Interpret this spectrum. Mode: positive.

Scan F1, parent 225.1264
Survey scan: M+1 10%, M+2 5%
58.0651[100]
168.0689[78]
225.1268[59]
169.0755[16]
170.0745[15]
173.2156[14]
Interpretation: Ion formula probably C8H21N2O3S+. Eluted at 793 s. Energy setting: 50.
Peak assignments: 58.0651: C3H8N+; 168.0689: C5H14NO3S+; 225.1268: C8H21N2O3S+ (precursor)
Chance of each structure for C8H21N2O3S [M]+: 0.07 1-aminopropyl-dimethyl-(2-sulfopropyl)azanium, CCC(N)[N+](C)(C)CC(C)S(=O)(=O)O; 0.03 3-aminopropyl-dimethyl-(2-sulfopropyl)azanium, CC(C[N+](C)(C)CCCN)S(=O)(=O)O; 0.90 not listed

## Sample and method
MS platform: Thermo Orbitrap Exploris 240
Run type: pooled QC
Sample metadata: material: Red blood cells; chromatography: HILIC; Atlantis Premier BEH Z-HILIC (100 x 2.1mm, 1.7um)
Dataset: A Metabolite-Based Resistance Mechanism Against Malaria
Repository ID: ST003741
